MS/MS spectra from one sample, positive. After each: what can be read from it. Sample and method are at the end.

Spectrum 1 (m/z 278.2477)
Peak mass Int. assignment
1 67.054 31 C5H7+
2 81.070 56 C6H9+
3 95.085 58 C7H11+
4 109.101 46 C8H13+
5 121.101 26 C9H13+
6 123.116 34 C9H15+
7 149.133 24 C11H17+
8 158.928 25
9 163.148 26 C12H19+
10 232.927 100
11 243.210 49 C18H27+ (H2O + NH3 lost)
12 250.938 45
13 261.221 96 C18H29O+ (NH3 lost)
14 278.247 72 C18H32NO+ (precursor)
-> Ion formula probably C18H32NO+. Eluted at 14.0 min.

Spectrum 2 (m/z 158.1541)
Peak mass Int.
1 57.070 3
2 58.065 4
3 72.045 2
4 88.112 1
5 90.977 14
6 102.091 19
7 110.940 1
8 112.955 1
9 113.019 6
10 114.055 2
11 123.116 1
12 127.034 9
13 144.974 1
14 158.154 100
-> Ion formula probably C9H20NO+. Eluted at 14.0 min.

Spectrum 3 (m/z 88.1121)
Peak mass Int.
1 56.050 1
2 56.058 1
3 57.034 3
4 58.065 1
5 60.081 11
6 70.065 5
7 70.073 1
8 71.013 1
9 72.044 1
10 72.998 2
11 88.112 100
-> Ion C5H14N+, likely [M+H]+ of C5H13N; structure open. Eluted at 14.0 min.

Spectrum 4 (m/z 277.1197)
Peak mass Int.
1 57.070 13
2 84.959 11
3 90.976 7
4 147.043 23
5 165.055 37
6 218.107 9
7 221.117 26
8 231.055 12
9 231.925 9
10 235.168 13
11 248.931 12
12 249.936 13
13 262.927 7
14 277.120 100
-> Not annotated. Eluted at 14.1 min.

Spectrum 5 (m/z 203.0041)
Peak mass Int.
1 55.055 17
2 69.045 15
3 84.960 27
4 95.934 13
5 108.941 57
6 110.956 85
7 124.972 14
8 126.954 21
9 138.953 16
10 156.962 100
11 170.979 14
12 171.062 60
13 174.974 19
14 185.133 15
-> Neutral losses: C2H4 to 174.974, CH4O to 170.979, C2H6O to 156.962. Eluted at 14.1 min.

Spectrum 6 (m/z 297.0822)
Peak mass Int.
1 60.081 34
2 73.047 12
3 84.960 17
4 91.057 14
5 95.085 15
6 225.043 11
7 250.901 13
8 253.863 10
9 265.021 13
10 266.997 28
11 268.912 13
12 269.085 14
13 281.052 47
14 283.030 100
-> Not annotated. Eluted at 14.1 min.

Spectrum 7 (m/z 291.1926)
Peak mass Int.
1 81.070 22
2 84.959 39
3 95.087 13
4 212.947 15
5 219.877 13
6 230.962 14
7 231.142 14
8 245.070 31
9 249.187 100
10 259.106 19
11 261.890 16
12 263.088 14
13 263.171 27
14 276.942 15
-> Not annotated. Eluted at 14.1 min.

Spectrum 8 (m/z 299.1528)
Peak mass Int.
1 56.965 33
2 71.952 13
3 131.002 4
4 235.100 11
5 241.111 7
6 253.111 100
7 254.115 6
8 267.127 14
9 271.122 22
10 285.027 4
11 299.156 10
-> Likely calcium adduct ion: CaC14H27O4+. Eluted at 14.1 min.

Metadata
Species: Mus musculus
Acquired on: Q Exactive HF
This injection: material: pancreatic islets
Data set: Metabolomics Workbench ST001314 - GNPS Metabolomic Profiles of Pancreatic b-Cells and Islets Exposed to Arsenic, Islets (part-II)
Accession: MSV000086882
